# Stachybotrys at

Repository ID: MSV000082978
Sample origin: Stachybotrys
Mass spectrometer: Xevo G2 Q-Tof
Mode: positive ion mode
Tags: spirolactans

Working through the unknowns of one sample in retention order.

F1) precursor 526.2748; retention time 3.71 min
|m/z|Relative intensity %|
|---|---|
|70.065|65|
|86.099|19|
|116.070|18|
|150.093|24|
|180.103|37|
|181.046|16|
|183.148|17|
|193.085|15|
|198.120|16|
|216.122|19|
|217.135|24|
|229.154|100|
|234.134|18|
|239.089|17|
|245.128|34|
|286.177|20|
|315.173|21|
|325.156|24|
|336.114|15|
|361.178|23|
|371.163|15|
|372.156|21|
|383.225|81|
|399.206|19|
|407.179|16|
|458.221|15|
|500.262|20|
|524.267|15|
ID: Low-mass fragments fit 116.070 C5H10NO2+, 70.065 C4H8N+. Possible markers: 70.065 (proline immonium). No confident formula. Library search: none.

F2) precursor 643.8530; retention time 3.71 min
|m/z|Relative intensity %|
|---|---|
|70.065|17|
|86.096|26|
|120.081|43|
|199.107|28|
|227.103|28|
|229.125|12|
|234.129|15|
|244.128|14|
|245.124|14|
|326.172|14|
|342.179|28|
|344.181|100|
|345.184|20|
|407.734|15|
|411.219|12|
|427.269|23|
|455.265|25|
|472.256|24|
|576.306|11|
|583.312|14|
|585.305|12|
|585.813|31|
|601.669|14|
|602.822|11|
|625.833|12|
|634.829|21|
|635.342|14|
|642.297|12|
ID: Mass differences fit H2O to 625.833. Low-mass fragments fit 120.081 C8H10N+, 86.096 C5H12N+, 70.065 C4H8N+. Possible markers: 120.081 (phenylalanine immonium), 86.096 (leucine or isoleucine immonium), 70.065 (proline immonium). No confident formula. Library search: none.

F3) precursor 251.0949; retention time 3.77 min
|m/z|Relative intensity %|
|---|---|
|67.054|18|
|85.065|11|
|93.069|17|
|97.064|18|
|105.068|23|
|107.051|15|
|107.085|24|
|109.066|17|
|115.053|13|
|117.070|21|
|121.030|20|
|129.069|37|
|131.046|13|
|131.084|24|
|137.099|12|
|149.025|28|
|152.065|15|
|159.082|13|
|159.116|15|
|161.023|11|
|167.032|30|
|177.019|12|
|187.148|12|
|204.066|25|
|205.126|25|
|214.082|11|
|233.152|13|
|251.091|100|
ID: Ion formula probably C13H15O5+. A better scan would help confirm this.

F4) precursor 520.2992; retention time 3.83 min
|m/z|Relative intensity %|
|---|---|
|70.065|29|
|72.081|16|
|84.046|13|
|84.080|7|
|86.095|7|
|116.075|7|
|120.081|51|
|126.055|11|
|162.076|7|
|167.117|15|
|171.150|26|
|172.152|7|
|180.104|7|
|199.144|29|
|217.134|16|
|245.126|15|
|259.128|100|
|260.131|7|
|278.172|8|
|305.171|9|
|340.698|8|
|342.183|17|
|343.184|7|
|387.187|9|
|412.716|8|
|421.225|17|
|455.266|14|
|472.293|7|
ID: Low-mass fragments fit 171.150 C9H19N2O+, 126.055 C6H8NO2+, 120.081 C8H10N+, 84.080 C5H10N+, 72.081 C4H10N+, 70.065 C4H8N+. Possible markers: 120.081 (phenylalanine immonium), 70.065 (proline immonium). No confident formula. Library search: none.

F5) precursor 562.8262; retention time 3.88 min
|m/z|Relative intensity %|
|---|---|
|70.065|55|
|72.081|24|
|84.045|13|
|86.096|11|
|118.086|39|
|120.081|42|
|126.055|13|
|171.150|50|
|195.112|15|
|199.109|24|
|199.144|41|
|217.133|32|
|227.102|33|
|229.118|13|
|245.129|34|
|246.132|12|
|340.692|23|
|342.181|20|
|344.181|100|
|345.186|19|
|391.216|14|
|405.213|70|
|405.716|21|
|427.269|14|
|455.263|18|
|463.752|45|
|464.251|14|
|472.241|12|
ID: Low-mass fragments fit 171.150 C9H19N2O+, 120.081 C8H10N+, 118.086 C5H12NO2+, 86.096 C5H12N+, 84.045 C4H6NO+, 72.081 C4H10N+, 70.065 C4H8N+. Possible markers: 120.081 (phenylalanine immonium), 70.065 (proline immonium). No confident formula. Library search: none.

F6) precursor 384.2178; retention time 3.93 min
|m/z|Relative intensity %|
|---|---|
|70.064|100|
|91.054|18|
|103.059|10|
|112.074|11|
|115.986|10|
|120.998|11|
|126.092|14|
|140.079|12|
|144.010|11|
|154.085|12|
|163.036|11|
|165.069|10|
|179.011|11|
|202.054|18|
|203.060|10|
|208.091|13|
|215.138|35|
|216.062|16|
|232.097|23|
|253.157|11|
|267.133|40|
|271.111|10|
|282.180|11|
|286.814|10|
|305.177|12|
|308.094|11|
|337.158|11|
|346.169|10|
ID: Low-mass fragments fit 126.092 C7H12NO+, 91.054 C7H7+, 70.064 C4H8N+. Possible markers: 91.054 (benzyl or tropylium), 70.064 (proline immonium). No confident formula. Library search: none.

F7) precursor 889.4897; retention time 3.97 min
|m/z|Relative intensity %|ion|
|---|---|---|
|70.064|3|C4H8N+|
|136.077|2||
|155.082|4|C7H11N2O2+|
|217.133|12|C13H17N2O+|
|229.154|24|C11H21N2O3+|
|230.159|3||
|235.144|5|C13H19N2O2+|
|245.128|9|C14H17N2O2+|
|263.139|6|C14H19N2O3+|
|264.142|3||
|270.145|4||
|286.178|9||
|287.177|3||
|360.192|5||
|365.219|2||
|383.228|55||
|384.231|14||
|385.236|2||
|399.201|3||
|400.204|3||
|408.197|2||
|530.289|2||
|609.340|2||
|627.349|11||
|628.350|4||
|790.409|2||
|791.417|2||
|889.482|100|precursor|
ID: [M+H]+ of C46H64N8O10; a weak lead is CCC(C)C(NC(=O)C1CCCN1C(=O)CNC(=O)C1CCCN1C(=O)C(Cc1ccccc1)NC(=O)C1CCCN1C(=O)C(Cc1ccc(O)cc1)NC(=O)C(N)C(C)C)C(=O)O or something close to it.
Possible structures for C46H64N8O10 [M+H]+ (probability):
CCC(C)C(NC(=O)C1CCCN1C(=O)CNC(=O)C1CCCN1C(=O)C(Cc1ccccc1)NC(=O)C1CCCN1C(=O)C(Cc1ccc(O)cc1)NC(=O)C(N)C(C)C)C(=O)O, p=38%
none of these, p=62%

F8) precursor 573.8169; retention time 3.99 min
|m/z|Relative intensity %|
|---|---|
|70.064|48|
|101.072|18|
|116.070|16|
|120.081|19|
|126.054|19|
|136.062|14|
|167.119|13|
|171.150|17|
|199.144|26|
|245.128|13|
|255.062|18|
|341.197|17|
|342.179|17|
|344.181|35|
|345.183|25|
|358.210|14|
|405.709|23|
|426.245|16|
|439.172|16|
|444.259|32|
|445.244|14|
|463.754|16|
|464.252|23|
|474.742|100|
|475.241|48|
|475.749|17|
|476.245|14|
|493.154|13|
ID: Low-mass fragments fit 120.081 C8H10N+, 116.070 C5H10NO2+, 101.072 C4H9N2O+, 70.064 C4H8N+. Possible markers: 120.081 (phenylalanine immonium), 70.064 (proline immonium). No confident formula. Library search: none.

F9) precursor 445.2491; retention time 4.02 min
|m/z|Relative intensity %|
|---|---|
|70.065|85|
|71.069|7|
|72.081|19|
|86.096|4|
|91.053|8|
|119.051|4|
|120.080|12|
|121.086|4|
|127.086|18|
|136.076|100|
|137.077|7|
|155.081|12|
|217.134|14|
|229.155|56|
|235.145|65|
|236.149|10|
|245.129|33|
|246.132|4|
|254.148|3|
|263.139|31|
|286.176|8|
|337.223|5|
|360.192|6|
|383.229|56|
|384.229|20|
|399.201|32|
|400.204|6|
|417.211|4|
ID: Mass differences fit C2H6O to 399.201. Low-mass fragments fit 120.080 C8H10N+, 72.081 C4H10N+, 70.065 C4H8N+. Possible markers: 70.065 (proline immonium). Candidate ion formulas, none certain: C23H33N4O5+, score 0.14. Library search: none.

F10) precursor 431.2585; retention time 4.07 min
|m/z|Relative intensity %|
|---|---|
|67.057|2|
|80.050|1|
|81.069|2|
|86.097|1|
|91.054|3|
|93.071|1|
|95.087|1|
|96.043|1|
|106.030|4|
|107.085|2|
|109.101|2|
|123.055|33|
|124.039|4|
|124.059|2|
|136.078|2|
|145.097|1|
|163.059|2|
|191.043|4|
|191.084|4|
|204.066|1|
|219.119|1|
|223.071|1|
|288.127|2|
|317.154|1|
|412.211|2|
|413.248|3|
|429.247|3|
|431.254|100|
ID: Low-mass fragments fit 107.085 C8H11+, 91.054 C7H7+, 81.069 C6H9+. No confident formula. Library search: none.

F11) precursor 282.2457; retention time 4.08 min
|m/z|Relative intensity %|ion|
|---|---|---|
|65.039|13|C5H5+|
|67.054|20|C5H7+|
|81.034|16|C5H5O+|
|81.071|21||
|91.054|36|C7H7+|
|93.072|14||
|95.085|28|C7H11+|
|96.081|10|C6H10N+|
|105.045|20||
|105.068|23||
|107.084|24|C8H11+|
|109.101|16|C8H13+|
|111.083|13||
|114.091|15|C6H12NO+|
|119.085|22|C9H11+|
|125.061|13||
|131.085|20|C10H11+|
|133.100|21|C10H13+|
|135.117|12|C10H15+|
|143.071|14||
|145.100|22|C11H13+|
|147.116|18|C11H15+|
|149.133|18|C11H17+|
|189.165|17||
|206.190|34|C14H24N+|
|207.190|12||
|224.199|100|C14H26NO+|
|225.202|31||
ID: Ion formula probably C17H32NO2+.

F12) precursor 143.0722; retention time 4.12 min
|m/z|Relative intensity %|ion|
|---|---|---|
|55.018|5|C3H3O+|
|55.057|6||
|55.933|7||
|56.942|10||
|60.055|5||
|63.025|6||
|67.057|13||
|68.997|100|C3HO2+|
|69.032|9||
|69.071|11|C5H9+|
|72.939|5||
|77.037|13||
|79.054|36|C6H7+|
|80.058|5||
|84.044|21||
|89.039|20|C7H5+|
|95.049|5|C6H7O+|
|96.056|10||
|97.065|70|C6H9O+|
|98.072|5||
|105.045|33||
|106.048|16||
|107.047|12||
|110.036|8||
|115.055|9||
|116.049|28||
|125.063|5||
|141.037|5||
ID: Ion formula probably C7H11O3+. Another ion of the same compound would help confirm this.

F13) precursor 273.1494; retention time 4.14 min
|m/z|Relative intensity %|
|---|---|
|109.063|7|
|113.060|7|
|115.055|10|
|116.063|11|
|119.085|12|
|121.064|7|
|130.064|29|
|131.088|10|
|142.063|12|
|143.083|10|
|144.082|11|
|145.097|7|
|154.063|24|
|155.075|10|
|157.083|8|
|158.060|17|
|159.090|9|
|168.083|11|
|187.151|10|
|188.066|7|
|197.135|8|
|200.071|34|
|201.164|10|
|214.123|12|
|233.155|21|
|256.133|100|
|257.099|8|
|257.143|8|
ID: Ion formula probably C15H22NaO3+. A better scan would help confirm this. Much of the strong signal is not assigned to this ion.

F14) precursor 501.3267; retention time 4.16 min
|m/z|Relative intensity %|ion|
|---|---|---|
|81.070|14|C6H9+|
|97.064|28|C6H9O+|
|105.071|8|C8H9+|
|107.086|31|C8H11+|
|109.065|32|C7H9O+|
|109.101|31|C8H13+|
|119.085|15|C9H11+|
|121.101|9|C9H13+|
|125.060|41|C7H9O2+|
|125.096|19|C8H13O+|
|127.075|16|C7H11O2+|
|143.070|100|C7H11O3+|
|145.101|11|C11H13+|
|157.101|8|C12H13+|
|159.117|7|C12H15+|
|161.132|14|C12H17+|
|171.116|12|C13H15+|
|173.132|7|C13H17+|
|187.148|21|C14H19+|
|189.128|11|C13H17O+|
|197.132|8|C15H17+|
|205.158|10|C14H21O+|
|215.143|34|C15H19O+|
|233.154|63|C15H21O2+|
|234.157|7||
|251.164|56|C15H23O3+|
|252.167|9||
|501.321|48|precursor|
ID: Ion formula probably C30H45O6+.

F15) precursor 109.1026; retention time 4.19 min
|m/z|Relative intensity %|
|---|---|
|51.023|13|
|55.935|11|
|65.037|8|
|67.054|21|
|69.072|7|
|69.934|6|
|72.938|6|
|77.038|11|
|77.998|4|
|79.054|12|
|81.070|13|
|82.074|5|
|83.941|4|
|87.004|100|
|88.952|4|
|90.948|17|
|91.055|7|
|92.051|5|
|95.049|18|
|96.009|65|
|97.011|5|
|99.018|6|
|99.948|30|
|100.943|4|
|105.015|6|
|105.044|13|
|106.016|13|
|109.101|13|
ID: Composition C8H13+; not identified further. Possibly formed in the source. Much of the strong signal is not assigned to this ion.

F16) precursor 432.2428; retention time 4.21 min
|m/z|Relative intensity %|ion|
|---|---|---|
|55.054|1||
|67.054|3|C5H7+|
|79.055|1|C6H7+|
|80.051|1||
|81.069|2|C6H9+|
|91.053|2|C7H7+|
|93.069|2|C7H9+|
|95.086|2|C7H11+|
|97.064|1||
|105.044|1||
|105.069|2|C8H9+|
|106.030|1||
|107.087|1||
|109.099|1||
|119.086|1||
|123.056|3||
|124.039|30|C6H6NO2+|
|125.042|1||
|131.085|1||
|145.101|1||
|192.065|2|C10H10NO3+|
|237.063|1||
|414.227|3|C24H32NO5+|
|430.223|1||
|432.238|100|precursor|
ID: Ion formula probably C24H34NO6+.

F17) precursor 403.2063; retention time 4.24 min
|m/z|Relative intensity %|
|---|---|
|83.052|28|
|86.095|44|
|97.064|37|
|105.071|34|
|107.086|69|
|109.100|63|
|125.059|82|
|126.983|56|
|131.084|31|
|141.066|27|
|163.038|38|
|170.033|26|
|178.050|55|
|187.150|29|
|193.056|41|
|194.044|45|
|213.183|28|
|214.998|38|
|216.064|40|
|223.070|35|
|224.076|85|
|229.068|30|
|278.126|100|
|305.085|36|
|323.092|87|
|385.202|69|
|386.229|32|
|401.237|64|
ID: Low-mass fragments fit 107.086 C8H11+, 86.095 C5H12N+. Possible markers: 86.095 (leucine or isoleucine immonium). No confident formula. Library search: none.

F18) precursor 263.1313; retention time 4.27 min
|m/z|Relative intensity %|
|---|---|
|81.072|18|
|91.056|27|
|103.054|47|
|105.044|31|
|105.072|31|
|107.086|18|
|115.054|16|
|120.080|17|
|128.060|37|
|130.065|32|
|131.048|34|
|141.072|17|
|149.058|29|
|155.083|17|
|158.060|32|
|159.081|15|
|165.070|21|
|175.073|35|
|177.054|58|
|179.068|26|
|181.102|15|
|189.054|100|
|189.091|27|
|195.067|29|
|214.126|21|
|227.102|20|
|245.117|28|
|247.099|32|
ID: Mass differences fit H2O to 245.117, C5H8 to 195.067. Candidate ion formulas, none certain: C15H19O4+, score 0.80. If C15H19O4+: fragments: 245.117 C15H17O3+, 189.091 C12H13O2+, 189.054 C11H9O3+, 177.054 C10H9O3+, 165.070 C13H9+, 149.058 C9H9O2+, 131.048 C9H7O+, 115.054 C9H7+, 107.086 C8H11+, 103.054 C8H7+. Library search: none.

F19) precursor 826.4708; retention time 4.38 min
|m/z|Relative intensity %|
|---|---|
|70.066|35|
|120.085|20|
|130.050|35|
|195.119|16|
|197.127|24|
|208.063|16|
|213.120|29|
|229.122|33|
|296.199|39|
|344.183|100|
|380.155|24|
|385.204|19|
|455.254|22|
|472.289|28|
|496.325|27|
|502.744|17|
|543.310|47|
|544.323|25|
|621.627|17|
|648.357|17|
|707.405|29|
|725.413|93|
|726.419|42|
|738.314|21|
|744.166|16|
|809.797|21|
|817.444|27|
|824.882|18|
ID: Low-mass fragments fit 130.050 C5H8NO3+, 70.066 C4H8N+. Possible markers: 70.066 (proline immonium). No confident formula. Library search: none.
